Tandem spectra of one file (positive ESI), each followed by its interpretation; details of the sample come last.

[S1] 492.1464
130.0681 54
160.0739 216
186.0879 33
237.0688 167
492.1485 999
Ion formula probably C21H27NNaO11+. Another ion of the same compound would help confirm this. (p = 0.89). Retention time: 2.5 min.
Peaks:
492.1485 = C21H27NNaO11+ (precursor)
186.0879 = C10H13NNaO+
160.0739 = C8H11NNaO+

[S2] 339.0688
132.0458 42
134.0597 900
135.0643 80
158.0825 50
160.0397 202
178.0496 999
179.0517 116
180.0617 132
Ion formula probably C13H16NaO9+. A better scan would help confirm this. Some main peaks are unassigned, so the spectrum may be mixed. Retention time: 0.6 min.

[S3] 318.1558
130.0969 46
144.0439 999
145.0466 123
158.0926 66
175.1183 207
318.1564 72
Tentatively N-(1H-indolyl-3-carbonyl)-arginine (2), N=C(N)NCCCC(NC(=O)c1c[nH]c2ccccc12)C(=O)O (C15H19N5O3, [M+H]+). (p = 0.55). Retention time: 2.2 min.
Peaks:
318.1564 = C15H20N5O3+ (precursor)
175.1183 = C6H15N4O2+ (C9H5NO lost)
158.0926 = C6H12N3O2+ (C9H8N2O lost)
144.0439 = C9H6NO+ (C6H14N4O2 lost)
130.0969 = C5H12N3O+ (C10H8N2O2 lost)
Chance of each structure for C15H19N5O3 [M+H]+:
N-(1H-indolyl-3-carbonyl)-arginine (2), N=C(N)NCCCC(NC(=O)c1c[nH]c2ccccc12)C(=O)O (0.55)
none of these (0.45)

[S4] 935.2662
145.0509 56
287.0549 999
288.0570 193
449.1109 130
Tentatively O=c1c(OC2OC(CO)C(O)C(O)C2OC2OC(CO)C(O)C(O)C2OC2OC(CO)C(O)C(O)C2O)c(-c2ccc(O)cc2)oc2cc(OC3OC(CO)C(O)C(O)C3O)cc(O)c12 or a related isomer (C39H50O26, [M+H]+). (p = 0.53). Retention time: 3.1 min.
Peaks:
449.1109 = C14H25O16+
287.0549 = C15H11O6+

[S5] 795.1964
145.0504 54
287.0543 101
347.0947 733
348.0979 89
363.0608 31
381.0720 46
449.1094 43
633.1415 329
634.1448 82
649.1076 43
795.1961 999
Tentatively O=c1c(OC2OC(CO)C(O)C(O)C2O)c(-c2ccc(O)cc2)oc2cc(OC3OC(CO)C(O)C(O)C3OC3OC(CO)C(O)C(O)C3O)cc(O)c12 or a related isomer (C33H40O21, [M+Na]+). (p = 0.52). Retention time: 2.9 min.
Peaks:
795.1961 = C33H40NaO21+ (precursor)
633.1415 = C27H30NaO16+ (C6H10O5 lost)
287.0543 = C15H11O6+
Chance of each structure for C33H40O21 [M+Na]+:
Kaempferol 3-sophoroside-7-glucoside, O=c1c(OC2OC(CO)C(O)C(O)C2OC2OC(CO)C(O)C(O)C2O)c(-c2ccc(O)cc2)oc2cc(OC3OC(CO)C(O)C(O)C3O)cc(O)c12 (0.07)
O=c1c(OC2OC(CO)C(O)C(O)C2O)c(-c2ccc(O)cc2)oc2cc(OC3OC(CO)C(O)C(O)C3OC3OC(CO)C(O)C(O)C3O)cc(O)c12 (0.05)
none of these (0.88)

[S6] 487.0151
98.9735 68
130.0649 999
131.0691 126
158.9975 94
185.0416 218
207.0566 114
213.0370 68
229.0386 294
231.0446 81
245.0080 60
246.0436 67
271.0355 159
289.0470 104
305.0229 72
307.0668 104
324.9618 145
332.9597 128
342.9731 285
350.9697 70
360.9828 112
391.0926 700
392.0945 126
Mass differences fit C6H10O5 to 324.9618. Fragments with one fitting formula: 130.0649 C9H8N+. Retention time: 1.0 min.

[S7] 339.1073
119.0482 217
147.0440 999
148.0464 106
Tentatively 4-P-Coumaroylquinic acid, O=C(C=Cc1ccc(O)cc1)OC1C(O)CC(O)(C(=O)O)CC1O or a related isomer (C16H18O8, [M+H]+). (p = 0.58). Retention time: 1.5 min.
Peaks:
147.0440 = C9H7O2+ (C7H12O6 lost)
119.0482 = C8H7O+
Chance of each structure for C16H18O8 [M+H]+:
O=C(C=Cc1ccc(O)cc1)OC1CC(O)(C(=O)O)CC(O)C1O (0.30)
4-P-Coumaroylquinic acid, O=C(C=Cc1ccc(O)cc1)OC1C(O)CC(O)(C(=O)O)CC1O (0.12)
none of these (0.58)

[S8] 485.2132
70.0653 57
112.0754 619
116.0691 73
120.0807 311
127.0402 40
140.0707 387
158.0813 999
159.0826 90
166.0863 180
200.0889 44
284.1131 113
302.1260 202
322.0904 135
Fragments with one fitting formula: 158.0813 C7H12NO3+, 140.0707 C7H10NO2+, 120.0807 C8H10N+, 70.0653 C4H8N+. Retention time: 0.5 min.

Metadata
Source given for the study: food metagenome
Mass spectrometer: maXis
Study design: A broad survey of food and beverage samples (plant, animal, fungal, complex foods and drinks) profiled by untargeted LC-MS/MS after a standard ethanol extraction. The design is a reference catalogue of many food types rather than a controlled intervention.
Extract: ethanol-water (19:1)
Setting: solid material, frozen
Material: Collards_raw
Method: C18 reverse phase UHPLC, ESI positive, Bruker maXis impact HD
Food category: food_source_plant
Dataset: GFOP - Food - Beverage - Data set 1
